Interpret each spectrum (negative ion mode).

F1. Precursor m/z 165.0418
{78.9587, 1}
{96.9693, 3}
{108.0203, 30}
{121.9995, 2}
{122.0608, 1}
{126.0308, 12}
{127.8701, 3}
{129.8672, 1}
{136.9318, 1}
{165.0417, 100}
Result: Likely 1-Methylxanthine, Cn1c(=O)[nH]c2nc[nH]c2c1=O (C6H6N4O2, [M-H]-). Estimated probability 0.77.
Possible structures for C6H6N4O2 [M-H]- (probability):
- 77% 1-Methylxanthine, Cn1c(=O)[nH]c2nc[nH]c2c1=O
- 3% 3-imino-5-methylpyrrolo[3,4-c]pyrazole-4,6-diol, Cn1c(O)c2c(c1O)C(=N)N=N2
- 20% not listed
Peaks:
- 108.0203 C4H2N3O- loss of C2H3NO
- 121.9995 C4N3O2- loss of C2H5N
- 126.0308 C4H4N3O2- loss of C2HN
- 165.0417 C6H5N4O2- precursor

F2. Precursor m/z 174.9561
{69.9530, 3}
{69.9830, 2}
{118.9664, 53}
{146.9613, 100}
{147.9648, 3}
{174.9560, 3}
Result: Probably not a sample metabolite as such: calcium adduct ion, CaC3H3O6-. Estimated probability 0.89.

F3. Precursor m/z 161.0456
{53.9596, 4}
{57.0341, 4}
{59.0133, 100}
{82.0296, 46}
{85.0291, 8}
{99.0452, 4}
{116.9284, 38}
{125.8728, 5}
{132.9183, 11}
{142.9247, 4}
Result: Likely formula C6H10O5 ([M-H]-, ion C6H9O5-). Estimated probability 0.73.
Possible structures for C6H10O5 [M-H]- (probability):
- 15% Meglutol, CC(O)(CC(=O)O)CC(=O)O
- 85% not listed
Peaks:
- 57.0341 C3H5O- loss of C3H4O4
- 59.0133 C2H3O2- loss of C4H6O3
- 85.0291 C4H5O2- loss of C2H4O3

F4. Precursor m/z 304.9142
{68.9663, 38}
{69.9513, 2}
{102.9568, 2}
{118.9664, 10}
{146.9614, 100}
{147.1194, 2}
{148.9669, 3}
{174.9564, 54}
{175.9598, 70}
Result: Reads as inorganic or metal-containing ion. Estimated probability 0.80.

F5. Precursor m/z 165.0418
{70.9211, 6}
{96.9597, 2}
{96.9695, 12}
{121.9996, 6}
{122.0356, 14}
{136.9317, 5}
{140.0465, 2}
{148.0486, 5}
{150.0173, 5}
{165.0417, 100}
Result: Likely formula C6H6N4O2 ([M-H]-, ion C6H5N4O2-).

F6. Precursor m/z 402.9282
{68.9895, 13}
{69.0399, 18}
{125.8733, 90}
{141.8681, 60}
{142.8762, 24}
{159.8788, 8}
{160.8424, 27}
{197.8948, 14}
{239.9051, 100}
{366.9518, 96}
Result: Reads as inorganic or metal-containing ion. Estimated probability 0.80.

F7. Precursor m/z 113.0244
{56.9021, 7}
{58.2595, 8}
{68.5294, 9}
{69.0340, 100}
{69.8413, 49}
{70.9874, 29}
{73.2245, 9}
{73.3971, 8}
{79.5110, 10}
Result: Likely formula C5H6O3 ([M-H]-, ion C5H5O3-). Estimated probability 0.94.
Possible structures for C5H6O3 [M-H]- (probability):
- 23% 3-methyl-2-oxobut-3-enoic acid, C=C(C)C(=O)C(=O)O
- 7% oxopentenoic acid, CC(=O)C=CC(=O)O
- 3% 3-methyl-4-oxobut-2-enoic acid, CC(C=O)=CC(=O)O
- 67% not listed
Peaks:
- 69.0340 C4H5O- loss of CO2

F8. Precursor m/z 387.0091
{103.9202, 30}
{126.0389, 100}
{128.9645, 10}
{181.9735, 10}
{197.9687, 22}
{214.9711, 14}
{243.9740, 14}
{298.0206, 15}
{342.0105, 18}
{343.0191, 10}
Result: Reads as inorganic or metal-containing ion. Estimated probability 0.80.

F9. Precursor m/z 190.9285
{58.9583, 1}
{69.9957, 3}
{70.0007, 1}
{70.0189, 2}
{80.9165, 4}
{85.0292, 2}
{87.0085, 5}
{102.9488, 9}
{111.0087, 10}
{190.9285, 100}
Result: Reads as inorganic or metal-containing ion. Estimated probability 0.80.

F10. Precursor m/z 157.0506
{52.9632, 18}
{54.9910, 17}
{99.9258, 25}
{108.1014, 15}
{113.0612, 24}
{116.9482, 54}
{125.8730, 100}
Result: Best ion formula, uncertain: C7H9O4-. Some main peaks are unassigned, so the spectrum may be mixed.

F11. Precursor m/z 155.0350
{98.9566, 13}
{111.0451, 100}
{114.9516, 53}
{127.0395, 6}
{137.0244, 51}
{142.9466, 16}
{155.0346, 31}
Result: Likely formula C7H8O4 ([M-H]-, ion C7H7O4-). Estimated probability 0.87.
Possible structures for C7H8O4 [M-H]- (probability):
- 5% 4,5-dihydroxycyclohexa-1,5-diene-1-carboxylic acid, O=C(O)C1=CCC(O)C(O)=C1
- 4% O=C(O)C1=CC=CC(O)C1O
- 4% 4,4-dihydroxycyclohexa-1,5-diene-1-carboxylic acid, O=C(O)C1=CCC(O)(O)C=C1
- 87% not listed
Peaks:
- 111.0451 C6H7O2- loss of CO2
- 127.0395 C6H7O3- loss of CO
- 137.0244 C7H5O3- loss of H2O
- 155.0346 C7H7O4- precursor

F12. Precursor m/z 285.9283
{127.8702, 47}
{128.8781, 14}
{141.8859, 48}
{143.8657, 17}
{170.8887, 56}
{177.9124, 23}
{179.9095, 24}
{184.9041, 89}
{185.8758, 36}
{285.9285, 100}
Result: Reads as inorganic or metal-containing ion. Estimated probability 0.65.

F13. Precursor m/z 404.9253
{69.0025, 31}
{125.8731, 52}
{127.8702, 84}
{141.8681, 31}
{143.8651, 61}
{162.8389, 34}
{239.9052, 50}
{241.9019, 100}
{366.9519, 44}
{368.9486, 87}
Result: Reads as inorganic or metal-containing ion. Estimated probability 0.80.

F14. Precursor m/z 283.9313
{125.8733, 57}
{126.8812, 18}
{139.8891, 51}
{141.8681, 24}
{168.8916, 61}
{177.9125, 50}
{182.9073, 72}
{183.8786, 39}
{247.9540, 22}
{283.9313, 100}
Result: Reads as inorganic or metal-containing ion. Estimated probability 0.65.

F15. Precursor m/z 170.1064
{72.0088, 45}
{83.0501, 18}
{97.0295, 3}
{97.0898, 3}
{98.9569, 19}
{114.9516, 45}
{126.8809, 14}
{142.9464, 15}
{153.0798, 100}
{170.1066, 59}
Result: Neutral losses: NH3 to 153.0798.
